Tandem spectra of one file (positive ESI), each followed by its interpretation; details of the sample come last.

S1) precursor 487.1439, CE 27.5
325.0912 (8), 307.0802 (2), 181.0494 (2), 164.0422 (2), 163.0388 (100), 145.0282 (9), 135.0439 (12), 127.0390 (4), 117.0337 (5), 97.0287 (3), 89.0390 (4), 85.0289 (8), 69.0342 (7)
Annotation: Mass differences fit C12H20O10 to 163.0388. [M+H-H2O]+ of C21H28O14; a weak lead is 6-Caffeoylsucrose, O=C(C=Cc1ccc(O)c(O)c1)OCC1OC(OC2(CO)OC(CO)C(O)C2O)C(O)C(O)C1O or something close to it.

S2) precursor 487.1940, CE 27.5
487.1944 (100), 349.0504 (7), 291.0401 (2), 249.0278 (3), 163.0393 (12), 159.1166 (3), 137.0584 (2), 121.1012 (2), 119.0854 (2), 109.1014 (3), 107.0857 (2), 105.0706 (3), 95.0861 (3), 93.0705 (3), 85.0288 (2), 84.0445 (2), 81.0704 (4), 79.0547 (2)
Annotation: Fragments with one fitting formula: 159.1166 C12H15+, 109.1014 C8H13+, 105.0706 C8H9+, 95.0861 C7H11+, 93.0705 C7H9+, 85.0288 C4H5O2+, 81.0704 C6H9+, 79.0547 C6H7+. Candidate ion formulas, none certain: C21H31N2O11+, score 0.14. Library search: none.

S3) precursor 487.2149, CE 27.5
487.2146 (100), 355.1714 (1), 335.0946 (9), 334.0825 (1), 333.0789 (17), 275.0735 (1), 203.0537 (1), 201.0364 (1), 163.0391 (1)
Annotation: Main product ions: 335.0946 C11H20NaO10+, 333.0789 C11H18NaO10+, 201.0364 C6H10NaO6+. [M+Na]+ of C21H36O11; a weak lead is C=CC(C)(CCC=C(C)CO)OC1OC(COC2OCC(O)C(O)C2O)C(O)C(O)C1O or something close to it.
Candidates for C21H36O11 [M+Na]+, with the chance of each: C=CC(C)(CCC=C(C)CO)OC1OC(COC2OCC(O)C(O)C2O)C(O)C(O)C1O (17%); none of these (83%)

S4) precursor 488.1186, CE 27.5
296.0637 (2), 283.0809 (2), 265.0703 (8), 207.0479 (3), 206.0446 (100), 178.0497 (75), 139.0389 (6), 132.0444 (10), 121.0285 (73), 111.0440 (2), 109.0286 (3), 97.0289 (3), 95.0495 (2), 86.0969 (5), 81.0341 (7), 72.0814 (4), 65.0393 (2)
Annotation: Fragments with one fitting formula: 81.0341 C5H5O+. Candidate ion formulas, none certain: C23H22NO11+, score 0.82. The first would be C23H18O11 as [M+NH4]+. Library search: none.

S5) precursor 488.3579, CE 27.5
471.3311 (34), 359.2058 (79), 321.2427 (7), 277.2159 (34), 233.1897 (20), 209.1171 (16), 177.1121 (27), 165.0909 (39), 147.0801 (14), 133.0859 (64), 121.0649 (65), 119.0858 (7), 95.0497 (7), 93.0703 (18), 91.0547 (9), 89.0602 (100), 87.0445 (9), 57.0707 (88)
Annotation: Mass differences fit NH3 to 471.3311. [M+NH4]+ of C26H46O7, probably CC(C)(C)CC(C)(C)c1ccc(OCCOCCOCCOCCOCCOCCO)cc1.
Candidates for C26H46O7 [M+NH4]+, with the chance of each: CC(C)(C)CC(C)(C)c1ccc(OCCOCCOCCOCCOCCOCCO)cc1 (78%); none of these (22%)

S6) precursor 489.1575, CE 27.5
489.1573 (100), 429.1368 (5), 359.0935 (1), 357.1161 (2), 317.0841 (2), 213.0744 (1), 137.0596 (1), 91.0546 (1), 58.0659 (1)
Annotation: Mass differences fit C2H4O2 to 429.1368, C5H8O4 to 357.1161. Fragment formulas: 429.1368 C17H26NaO11+, 357.1161 C14H22NaO9+, 317.0841 C11H18NaO9+. C19H30NaO13+; most likely C19H30O13 as [M+Na]+. No structure assigned.

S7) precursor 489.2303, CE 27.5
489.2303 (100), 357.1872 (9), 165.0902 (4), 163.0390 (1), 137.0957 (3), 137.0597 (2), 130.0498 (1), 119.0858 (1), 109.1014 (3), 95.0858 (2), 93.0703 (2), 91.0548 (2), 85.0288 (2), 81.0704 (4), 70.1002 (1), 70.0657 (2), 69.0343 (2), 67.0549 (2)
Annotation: Mass differences fit C5H8O4 to 357.1872. Fragments with one fitting formula: 109.1014 C8H13+, 95.0858 C7H11+, 93.0703 C7H9+, 85.0288 C4H5O2+, 81.0704 C6H9+, 70.0657 C4H8N+, 69.0343 C4H5O+, 67.0549 C5H7+. Formula: undetermined. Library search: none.

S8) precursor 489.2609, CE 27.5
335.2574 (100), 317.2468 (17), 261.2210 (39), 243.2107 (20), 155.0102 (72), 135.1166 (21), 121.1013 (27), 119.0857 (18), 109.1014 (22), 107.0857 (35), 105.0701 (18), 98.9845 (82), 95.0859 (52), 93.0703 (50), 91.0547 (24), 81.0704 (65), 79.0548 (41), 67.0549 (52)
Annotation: Best ion formula, uncertain: C24H42O8P+.

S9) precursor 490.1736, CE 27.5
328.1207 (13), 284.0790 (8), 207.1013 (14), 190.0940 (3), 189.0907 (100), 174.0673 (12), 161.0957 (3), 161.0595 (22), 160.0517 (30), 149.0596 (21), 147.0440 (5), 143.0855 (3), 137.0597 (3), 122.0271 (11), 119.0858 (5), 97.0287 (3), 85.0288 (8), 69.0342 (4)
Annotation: Mass differences fit C6H10O5 to 328.1207. Fragments with one fitting formula: 85.0288 C4H5O2+. Candidate ion formulas, none certain: C21H32NO10S+, score 0.29. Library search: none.

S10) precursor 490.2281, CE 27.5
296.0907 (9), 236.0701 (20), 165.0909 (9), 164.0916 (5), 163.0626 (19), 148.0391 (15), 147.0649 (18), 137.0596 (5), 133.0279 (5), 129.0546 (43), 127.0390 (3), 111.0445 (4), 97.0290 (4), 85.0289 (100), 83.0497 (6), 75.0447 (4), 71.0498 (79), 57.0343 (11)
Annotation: Peaks explained: 236.0701 C15H10NO2+, 129.0546 C6H9O3+, 85.0289 C4H5O2+, 71.0498 C4H7O+. [M+NH4]+ of C22H32O11; a weak lead is Eugenol rutinoside, C=CCc1ccc(OC2OC(COC3OC(C)C(O)C(O)C3O)C(O)C(O)C2O)c(OC)c1 or something close to it.
Candidates for C22H32O11 [M+NH4]+, with the chance of each: Eugenol rutinoside, C=CCc1ccc(OC2OC(COC3OC(C)C(O)C(O)C3O)C(O)C(O)C2O)c(OC)c1 (35%); none of these (65%)

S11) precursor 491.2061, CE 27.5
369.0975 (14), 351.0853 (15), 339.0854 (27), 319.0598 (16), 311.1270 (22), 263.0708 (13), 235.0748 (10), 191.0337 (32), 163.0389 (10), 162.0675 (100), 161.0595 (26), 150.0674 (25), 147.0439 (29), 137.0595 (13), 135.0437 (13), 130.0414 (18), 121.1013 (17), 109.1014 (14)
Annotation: Fragments with one fitting formula: 121.1013 C9H13+, 109.1014 C8H13+. Candidate ion formulas, none certain: C29H31O7+, score 0.89. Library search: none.

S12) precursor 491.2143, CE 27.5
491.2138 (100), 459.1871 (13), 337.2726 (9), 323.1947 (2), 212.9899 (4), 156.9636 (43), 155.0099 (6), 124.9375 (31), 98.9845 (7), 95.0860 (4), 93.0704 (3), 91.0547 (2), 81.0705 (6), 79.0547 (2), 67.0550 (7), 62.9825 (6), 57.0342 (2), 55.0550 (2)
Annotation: Fragments with one fitting formula: 95.0860 C7H11+, 93.0704 C7H9+, 81.0705 C6H9+, 79.0547 C6H7+, 67.0550 C5H7+. Formula: undetermined. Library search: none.

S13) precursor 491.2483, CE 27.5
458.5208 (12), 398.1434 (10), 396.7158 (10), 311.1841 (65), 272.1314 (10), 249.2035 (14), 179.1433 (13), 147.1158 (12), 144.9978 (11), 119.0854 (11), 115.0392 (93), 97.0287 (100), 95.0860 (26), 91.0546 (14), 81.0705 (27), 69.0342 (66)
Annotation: Mass differences fit C6H12O6 to 311.1841. Best ion formula, uncertain: C23H39O11+.

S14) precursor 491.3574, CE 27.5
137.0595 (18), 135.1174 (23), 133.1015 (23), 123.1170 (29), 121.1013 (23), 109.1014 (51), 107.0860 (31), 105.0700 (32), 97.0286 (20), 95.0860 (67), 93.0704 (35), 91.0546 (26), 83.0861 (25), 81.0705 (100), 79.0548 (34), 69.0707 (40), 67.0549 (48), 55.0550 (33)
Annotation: Fragments with one fitting formula: 109.1014 C8H13+, 95.0860 C7H11+, 93.0704 C7H9+, 81.0705 C6H9+, 79.0548 C6H7+, 69.0707 C5H9+, 67.0549 C5H7+, 55.0550 C4H7+. Candidate ion formulas, none certain: C26H51O8+, score 0.82. The first would be C26H50O8 as [M+H]+. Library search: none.

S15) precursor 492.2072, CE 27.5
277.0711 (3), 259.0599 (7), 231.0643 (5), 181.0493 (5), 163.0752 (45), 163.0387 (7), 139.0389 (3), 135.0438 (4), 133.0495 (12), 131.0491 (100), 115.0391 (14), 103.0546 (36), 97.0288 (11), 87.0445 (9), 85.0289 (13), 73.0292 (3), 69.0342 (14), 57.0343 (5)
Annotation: [M+NH4]+ of C21H30O12; a weak lead is COc1cc(C=CCO)ccc1OC1OC(COC2OCC(O)(CO)C2O)C(O)C(O)C1O or something close to it.
Candidates for C21H30O12 [M+NH4]+, with the chance of each: COc1cc(C=CCO)ccc1OC1OC(CO)C(O)C(OC2OCC(O)(CO)C2O)C1O (6%); COc1cc(C=CCOC2OC(COC3OCC(O)(CO)C3O)C(O)C(O)C2O)ccc1O (4%); COc1cc(C=CCO)ccc1OC1OC(COC2OCC(O)(CO)C2O)C(O)C(O)C1O (4%); none of these (86%)

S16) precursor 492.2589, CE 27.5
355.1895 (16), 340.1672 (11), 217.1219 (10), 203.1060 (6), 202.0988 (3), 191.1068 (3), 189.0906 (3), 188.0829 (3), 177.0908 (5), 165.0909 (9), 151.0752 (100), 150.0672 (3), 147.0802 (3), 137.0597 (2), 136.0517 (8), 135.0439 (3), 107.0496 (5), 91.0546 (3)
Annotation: [M+NH4]+ of C26H34O8; best candidate, uncertain: COc1ccc(CC(COC(C)=O)C(COC(C)=O)Cc2ccc(OC)c(OC)c2)cc1OC.
Candidates for C26H34O8 [M+NH4]+, with the chance of each: COc1ccc(CC(COC(C)=O)C(COC(C)=O)Cc2ccc(OC)c(OC)c2)cc1OC (60%); none of these (40%)

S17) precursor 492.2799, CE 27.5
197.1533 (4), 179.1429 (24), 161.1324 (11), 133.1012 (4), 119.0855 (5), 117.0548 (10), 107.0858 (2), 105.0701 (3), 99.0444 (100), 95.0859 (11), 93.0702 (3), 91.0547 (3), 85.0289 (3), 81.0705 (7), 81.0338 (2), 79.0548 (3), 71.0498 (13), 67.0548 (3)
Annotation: Main product ions: 179.1429 C12H19O+, 99.0444 C5H7O2+, 71.0498 C4H7O+. Best ion formula, uncertain: C23H42NO10+.

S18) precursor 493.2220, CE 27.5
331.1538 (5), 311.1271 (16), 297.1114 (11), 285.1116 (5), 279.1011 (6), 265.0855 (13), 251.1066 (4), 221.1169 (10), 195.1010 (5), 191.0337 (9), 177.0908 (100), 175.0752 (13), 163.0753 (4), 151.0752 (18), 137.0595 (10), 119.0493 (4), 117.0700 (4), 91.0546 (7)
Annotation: Best ion formula, uncertain: C29H33O7+.

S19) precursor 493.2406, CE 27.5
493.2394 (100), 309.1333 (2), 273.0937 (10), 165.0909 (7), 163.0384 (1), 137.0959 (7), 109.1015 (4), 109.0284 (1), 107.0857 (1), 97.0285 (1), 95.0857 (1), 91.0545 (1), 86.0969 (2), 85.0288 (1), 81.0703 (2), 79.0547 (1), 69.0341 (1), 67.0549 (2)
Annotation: Fragments with one fitting formula: 109.1015 C8H13+, 95.0857 C7H11+, 91.0545 C7H7+, 86.0969 C5H12N+, 81.0703 C6H9+, 79.0547 C6H7+, 69.0341 C4H5O+, 67.0549 C5H7+. Formula: undetermined. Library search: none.

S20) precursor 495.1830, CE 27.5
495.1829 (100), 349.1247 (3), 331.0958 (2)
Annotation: Mass differences fit C6H10O4 to 349.1247. [M+Na]+ of C22H32O11; a weak lead is Eugenol rutinoside, C=CCc1ccc(OC2OC(COC3OC(C)C(O)C(O)C3O)C(O)C(O)C2O)c(OC)c1 or something close to it.
Candidates for C22H32O11 [M+Na]+, with the chance of each: Eugenol rutinoside, C=CCc1ccc(OC2OC(COC3OC(C)C(O)C(O)C3O)C(O)C(O)C2O)c(OC)c1 (17%); none of these (83%)

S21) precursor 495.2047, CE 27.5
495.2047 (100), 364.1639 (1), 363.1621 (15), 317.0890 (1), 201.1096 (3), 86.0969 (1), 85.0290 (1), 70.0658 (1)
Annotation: Mass differences fit C5H8O4 to 363.1621. Best ion formula, uncertain: C19H36NaO13+.

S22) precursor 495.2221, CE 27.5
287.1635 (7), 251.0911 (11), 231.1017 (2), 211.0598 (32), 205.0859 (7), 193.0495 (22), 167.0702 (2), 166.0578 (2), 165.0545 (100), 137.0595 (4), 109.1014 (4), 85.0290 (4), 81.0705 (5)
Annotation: Main product ions: 251.0911 C13H15O5+, 211.0598 C10H11O5+, 193.0495 C10H9O4+, 165.0545 C9H9O3+. Best ion formula, uncertain: C25H35O10+.

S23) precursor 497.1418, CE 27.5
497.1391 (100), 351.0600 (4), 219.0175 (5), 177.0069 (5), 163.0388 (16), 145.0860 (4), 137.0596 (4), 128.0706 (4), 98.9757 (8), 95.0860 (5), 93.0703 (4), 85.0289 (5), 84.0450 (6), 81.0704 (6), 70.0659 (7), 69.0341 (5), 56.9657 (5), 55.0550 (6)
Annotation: Fragments with one fitting formula: 145.0860 C7H13O3+, 95.0860 C7H11+, 85.0289 C4H5O2+, 84.0450 C4H6NO+, 81.0704 C6H9+, 70.0659 C4H8N+, 69.0341 C4H5O+, 55.0550 C4H7+. Formula: undetermined. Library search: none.

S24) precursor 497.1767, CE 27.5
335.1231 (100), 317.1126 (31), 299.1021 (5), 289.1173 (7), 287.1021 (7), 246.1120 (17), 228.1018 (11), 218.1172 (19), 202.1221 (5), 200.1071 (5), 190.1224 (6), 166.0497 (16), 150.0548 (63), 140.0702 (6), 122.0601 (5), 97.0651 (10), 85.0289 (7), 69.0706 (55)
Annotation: Mass differences fit C6H10O5 to 335.1231, C6H12O6 to 317.1126. C22H29N2O11+; most likely C22H28N2O11 as [M+H]+. No structure assigned.

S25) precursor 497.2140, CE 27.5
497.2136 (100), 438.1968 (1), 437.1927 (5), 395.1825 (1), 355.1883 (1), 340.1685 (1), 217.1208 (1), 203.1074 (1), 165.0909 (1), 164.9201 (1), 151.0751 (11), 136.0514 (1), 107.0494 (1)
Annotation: Mass differences fit C2H4O2 to 437.1927. [M+Na]+ of C26H34O8; best candidate, uncertain: COc1ccc(CC(COC(C)=O)C(COC(C)=O)Cc2ccc(OC)c(OC)c2)cc1OC.
Candidates for C26H34O8 [M+Na]+, with the chance of each: COc1ccc(CC(COC(C)=O)C(COC(C)=O)Cc2ccc(OC)c(OC)c2)cc1OC (57%); none of these (43%)

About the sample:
Species named by the depositors: Clematis chinensis
Acquired on: Q Exactive
Dataset: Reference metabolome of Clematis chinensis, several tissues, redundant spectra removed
